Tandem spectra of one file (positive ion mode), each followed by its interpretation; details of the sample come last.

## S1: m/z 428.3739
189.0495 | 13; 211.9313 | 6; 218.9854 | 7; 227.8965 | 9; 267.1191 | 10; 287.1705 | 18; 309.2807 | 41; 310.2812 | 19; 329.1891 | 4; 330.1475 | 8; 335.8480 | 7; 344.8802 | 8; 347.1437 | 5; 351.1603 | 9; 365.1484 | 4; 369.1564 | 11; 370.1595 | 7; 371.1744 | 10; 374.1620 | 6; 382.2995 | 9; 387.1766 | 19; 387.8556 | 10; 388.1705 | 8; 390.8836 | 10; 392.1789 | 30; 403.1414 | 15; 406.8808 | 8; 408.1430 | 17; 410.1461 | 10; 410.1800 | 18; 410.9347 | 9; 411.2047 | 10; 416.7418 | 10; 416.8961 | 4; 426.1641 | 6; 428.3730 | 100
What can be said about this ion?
Best ion formula, uncertain: C25H50NO4+. Some main peaks are unassigned, so the spectrum may be mixed. It comes off at 6.2 min.

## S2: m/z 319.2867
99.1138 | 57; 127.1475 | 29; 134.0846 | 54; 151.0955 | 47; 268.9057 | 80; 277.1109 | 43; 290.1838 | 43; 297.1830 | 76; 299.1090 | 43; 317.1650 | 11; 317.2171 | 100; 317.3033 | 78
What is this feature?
Best ion formula, uncertain: C18H39O4+. A better scan would help confirm this. Some main peaks are unassigned, so the spectrum may be mixed. It comes off at 6.1 min.

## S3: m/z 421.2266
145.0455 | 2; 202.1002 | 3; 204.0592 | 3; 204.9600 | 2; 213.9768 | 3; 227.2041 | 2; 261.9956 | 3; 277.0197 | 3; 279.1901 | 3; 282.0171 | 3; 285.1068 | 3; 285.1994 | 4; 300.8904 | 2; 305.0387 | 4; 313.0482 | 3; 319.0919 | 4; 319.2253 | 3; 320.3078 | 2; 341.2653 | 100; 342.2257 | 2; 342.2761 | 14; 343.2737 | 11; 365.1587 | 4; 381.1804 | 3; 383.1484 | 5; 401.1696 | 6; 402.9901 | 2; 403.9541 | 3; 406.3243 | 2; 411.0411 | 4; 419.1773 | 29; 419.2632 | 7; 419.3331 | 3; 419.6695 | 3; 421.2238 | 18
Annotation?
C18H38NaO7S+; most likely C18H38O7S as [M+Na]+. No structure assigned. A better scan would help confirm this. It comes off at 6.1 min.
Assigned peaks: 341.2653: C18H38NaO4+ (SO3 lost) | 421.2238: C18H38NaO7S+ precursor
Possible structures for C18H38O7S [M+Na]+ (probability): 2-[2-(2-dodecoxyethoxy)ethoxy]ethyl hydrogen sulfate, CCCCCCCCCCCCOCCOCCOCCOS(=O)(=O)O (0.40) | other (0.60)

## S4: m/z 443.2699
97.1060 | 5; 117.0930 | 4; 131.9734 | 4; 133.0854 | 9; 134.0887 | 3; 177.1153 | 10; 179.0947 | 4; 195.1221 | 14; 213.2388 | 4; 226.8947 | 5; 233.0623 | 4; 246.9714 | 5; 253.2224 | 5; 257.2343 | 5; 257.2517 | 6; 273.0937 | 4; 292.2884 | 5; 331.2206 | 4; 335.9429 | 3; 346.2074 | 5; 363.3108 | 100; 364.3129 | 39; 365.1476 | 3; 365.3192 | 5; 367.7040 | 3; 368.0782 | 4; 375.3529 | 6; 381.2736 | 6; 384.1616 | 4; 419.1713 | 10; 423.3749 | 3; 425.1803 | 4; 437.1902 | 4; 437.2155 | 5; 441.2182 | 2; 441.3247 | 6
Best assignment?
C20H43O8S+; most likely C20H42O8S as [M+H]+. No structure assigned. A better scan would help confirm this. It comes off at 6.2 min.
Assigned peaks: 117.0930: C6H13O2+ | 133.0854: C6H13O3+ | 363.3108: C20H43O5+ (SO3 lost)
Possible structures for C20H42O8S [M+H]+ (probability): CCCCCCCCCCCCOCCOCCOCCOCCOS(=O)(=O)O (0.41) | other (0.59)

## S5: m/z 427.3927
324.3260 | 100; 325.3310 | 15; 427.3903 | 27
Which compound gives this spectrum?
Tentatively carboxymethyl-dimethyl-[3-(octadecanoylamino)propyl]azanium, CCCCCCCCCCCCCCCCCC(=O)NCCC[N+](C)(C)CC(=O)[O-] or a related isomer (C25H50N2O3, [M+H]+). It comes off at 6.4 min.
Assigned peaks: 324.3260: C21H42NO+ (C4H9NO2 lost) | 427.3903: C25H51N2O3+ precursor
Possible structures for C25H50N2O3 [M+H]+ (probability): carboxymethyl-dimethyl-[3-(octadecanoylamino)propyl]azanium, CCCCCCCCCCCCCCCCCC(=O)NCCC[N+](C)(C)CC(=O)[O-] (0.69) | CC(C)CCCCCCCCCCCCCCC(=O)NCCC[N+](C)(C)CC(=O)[O-] (0.06) | other (0.25)

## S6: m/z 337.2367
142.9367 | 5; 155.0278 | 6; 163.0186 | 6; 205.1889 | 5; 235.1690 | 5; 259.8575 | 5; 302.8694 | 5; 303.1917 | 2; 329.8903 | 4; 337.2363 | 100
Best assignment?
Best ion formula, uncertain: C20H33O4+. A better scan would help confirm this. It comes off at 6.4 min.

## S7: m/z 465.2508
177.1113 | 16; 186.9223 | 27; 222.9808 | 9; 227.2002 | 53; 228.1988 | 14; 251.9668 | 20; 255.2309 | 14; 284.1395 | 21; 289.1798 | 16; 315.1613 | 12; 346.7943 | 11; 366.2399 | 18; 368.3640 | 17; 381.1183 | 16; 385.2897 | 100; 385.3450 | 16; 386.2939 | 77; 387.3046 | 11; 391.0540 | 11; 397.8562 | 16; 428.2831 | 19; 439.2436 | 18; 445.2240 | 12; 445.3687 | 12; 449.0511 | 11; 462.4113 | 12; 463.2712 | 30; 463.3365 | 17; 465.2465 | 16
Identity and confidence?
Best ion formula, uncertain: C20H42NaO8S+. A better scan would help confirm this. Some main peaks are unassigned, so the spectrum may be mixed. It comes off at 6.2 min.

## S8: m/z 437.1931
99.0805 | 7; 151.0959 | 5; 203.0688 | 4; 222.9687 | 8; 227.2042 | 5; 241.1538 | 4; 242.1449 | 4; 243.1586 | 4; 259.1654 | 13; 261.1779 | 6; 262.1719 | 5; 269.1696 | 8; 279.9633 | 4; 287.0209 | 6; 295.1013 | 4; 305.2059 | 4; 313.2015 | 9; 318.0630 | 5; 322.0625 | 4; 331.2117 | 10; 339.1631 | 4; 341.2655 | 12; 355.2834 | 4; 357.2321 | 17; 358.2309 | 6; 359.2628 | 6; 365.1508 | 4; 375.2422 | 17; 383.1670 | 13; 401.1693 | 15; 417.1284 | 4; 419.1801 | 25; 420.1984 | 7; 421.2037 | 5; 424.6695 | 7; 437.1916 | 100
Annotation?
Best ion formula, uncertain: C24H30NaO6+. It comes off at 6.2 min.

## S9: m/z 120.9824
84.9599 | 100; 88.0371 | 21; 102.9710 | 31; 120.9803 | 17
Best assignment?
Likely inorganic or metal-containing ion. A better scan would help confirm this. It comes off at 6.0 min.

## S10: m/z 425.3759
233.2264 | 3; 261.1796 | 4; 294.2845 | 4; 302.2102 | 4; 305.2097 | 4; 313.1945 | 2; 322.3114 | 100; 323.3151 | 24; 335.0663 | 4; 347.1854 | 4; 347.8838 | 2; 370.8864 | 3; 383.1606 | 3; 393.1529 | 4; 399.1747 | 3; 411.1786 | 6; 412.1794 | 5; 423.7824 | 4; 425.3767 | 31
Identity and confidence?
Tentatively CCCCCCCCC=CCCCCCCCC(=O)NCCC[N+](C)(C)CC(=O)[O-] or a related isomer (C25H48N2O3, [M+H]+). It comes off at 6.0 min.
Assigned peaks: 322.3114: C21H40NO+ (C4H9NO2 lost) | 425.3767: C25H49N2O3+ precursor
Possible structures for C25H48N2O3 [M+H]+ (probability): CCCCCCCCC=CCCCCCCCC(=O)NCCC[N+](C)(C)CC(=O)[O-] (0.60) | other (0.40)

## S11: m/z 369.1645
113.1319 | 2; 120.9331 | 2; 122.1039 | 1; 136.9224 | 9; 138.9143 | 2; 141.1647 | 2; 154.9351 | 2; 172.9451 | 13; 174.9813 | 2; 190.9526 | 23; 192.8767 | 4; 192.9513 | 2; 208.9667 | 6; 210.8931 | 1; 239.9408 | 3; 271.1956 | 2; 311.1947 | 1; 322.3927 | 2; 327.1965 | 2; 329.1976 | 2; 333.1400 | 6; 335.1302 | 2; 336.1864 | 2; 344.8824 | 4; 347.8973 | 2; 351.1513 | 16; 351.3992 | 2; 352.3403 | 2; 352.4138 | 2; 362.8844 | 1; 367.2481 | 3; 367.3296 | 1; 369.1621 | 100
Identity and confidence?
Losses from the precursor: H2O to 351.1513. Small ions: 141.1647 C10H21+, 113.1319 C8H17+. It comes off at 6.2 min.

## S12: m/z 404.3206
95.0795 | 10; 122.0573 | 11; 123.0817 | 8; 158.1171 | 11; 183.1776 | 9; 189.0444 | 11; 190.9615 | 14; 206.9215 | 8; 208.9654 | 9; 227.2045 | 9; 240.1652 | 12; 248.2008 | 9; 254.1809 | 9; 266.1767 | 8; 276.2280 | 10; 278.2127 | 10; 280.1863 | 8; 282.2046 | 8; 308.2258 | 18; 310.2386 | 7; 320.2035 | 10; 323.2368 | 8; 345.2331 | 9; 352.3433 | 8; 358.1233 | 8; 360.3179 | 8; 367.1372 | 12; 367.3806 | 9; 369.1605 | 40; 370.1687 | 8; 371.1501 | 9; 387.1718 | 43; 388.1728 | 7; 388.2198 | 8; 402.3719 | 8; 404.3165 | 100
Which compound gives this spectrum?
Best ion formula, uncertain: C25H42NO3+. A better scan would help confirm this. It comes off at 6.3 min.

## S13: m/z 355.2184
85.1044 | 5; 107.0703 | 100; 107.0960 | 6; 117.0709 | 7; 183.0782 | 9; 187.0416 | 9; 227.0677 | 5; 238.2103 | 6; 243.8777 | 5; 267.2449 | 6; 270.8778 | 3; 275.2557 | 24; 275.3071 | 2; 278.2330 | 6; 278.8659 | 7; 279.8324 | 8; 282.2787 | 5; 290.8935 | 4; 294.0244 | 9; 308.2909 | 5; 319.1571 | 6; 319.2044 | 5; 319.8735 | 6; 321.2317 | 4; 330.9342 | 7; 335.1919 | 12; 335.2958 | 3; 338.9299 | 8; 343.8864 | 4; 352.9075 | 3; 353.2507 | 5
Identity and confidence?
[M+H]+ of C16H34O6S; probably 2-(2-dodecoxyethoxy)ethyl hydrogen sulfate, CCCCCCCCCCCCOCCOCCOS(=O)(=O)O or a near isomer. Class: Organic sulfuric acids and derivatives. A better scan would help confirm this. It comes off at 6.0 min.
Assigned peaks: 107.0703: C4H11O3+ | 117.0709: C9H9+ | 187.0416: C8H11O3S+ (C8H24O3 lost) | 275.2557: C16H35O3+ (SO3 lost)
Possible structures for C16H34O6S [M+H]+ (probability): 2-(2-dodecoxyethoxy)ethyl hydrogen sulfate, CCCCCCCCCCCCOCCOCCOS(=O)(=O)O (0.71) | other (0.29)

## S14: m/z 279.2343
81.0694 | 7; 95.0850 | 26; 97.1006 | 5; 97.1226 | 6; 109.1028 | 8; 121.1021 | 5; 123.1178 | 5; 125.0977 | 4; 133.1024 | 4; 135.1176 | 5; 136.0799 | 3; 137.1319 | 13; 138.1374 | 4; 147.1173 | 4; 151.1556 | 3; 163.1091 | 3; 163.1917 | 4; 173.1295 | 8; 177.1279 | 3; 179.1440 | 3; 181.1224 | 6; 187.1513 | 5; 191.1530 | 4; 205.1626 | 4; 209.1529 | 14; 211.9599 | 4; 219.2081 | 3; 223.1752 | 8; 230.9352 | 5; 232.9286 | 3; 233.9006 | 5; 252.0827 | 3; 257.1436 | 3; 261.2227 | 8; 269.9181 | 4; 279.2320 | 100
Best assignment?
Best ion formula, uncertain: C18H31O2+. It comes off at 5.9 min.
Assigned peaks: 81.0694: C6H9+ (C12H22O2 lost) | 95.0850: C7H11+ (C11H20O2 lost) | 97.1006: C7H13+ (C11H18O2 lost) | 109.1028: C8H13+ (C10H18O2 lost) | 121.1021: C9H13+ (C9H18O2 lost) | 123.1178: C9H15+ (C9H16O2 lost) | 125.0977: C8H13O+ (C10H18O lost) | 133.1024: C10H13+ (C8H18O2 lost) | 135.1176: C10H15+ (C8H16O2 lost) | 137.1319: C10H17+ (C8H14O2 lost) | 147.1173: C11H15+ (C7H16O2 lost) | 177.1279: C12H17O+ (C6H14O lost) | 179.1440: C12H19O+ (C6H12O lost) | 181.1224: C11H17O2+ (C7H14 lost) | 209.1529: C13H21O2+ (C5H10 lost) | 261.2227: C18H29O+ (H2O lost) | 279.2320: C18H31O2+ precursor

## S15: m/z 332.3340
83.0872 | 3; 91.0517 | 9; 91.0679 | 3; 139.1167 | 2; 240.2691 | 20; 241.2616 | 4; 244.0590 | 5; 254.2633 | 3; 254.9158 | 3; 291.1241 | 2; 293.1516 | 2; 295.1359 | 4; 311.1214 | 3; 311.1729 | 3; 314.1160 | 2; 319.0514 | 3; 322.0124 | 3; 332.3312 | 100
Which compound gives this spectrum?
Tentatively Benzyl-dimethyl-tetradecylammonium, CCCCCCCCCCCCCC[N+](C)(C)Cc1ccccc1 or a related isomer (C23H42N, [M]+). It comes off at 6.3 min.

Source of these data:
Sample origin: Homo sapiens
MS platform: maXis
Study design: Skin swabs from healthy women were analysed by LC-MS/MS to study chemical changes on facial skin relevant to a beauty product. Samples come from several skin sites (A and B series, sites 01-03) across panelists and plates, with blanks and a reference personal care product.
Extract: ethanol-water 1:1
Method: C18 reverse phase, ESI positive, maXis
Material: facial skin swab
Clinical group: healthy
Title: Shiseido skin samples
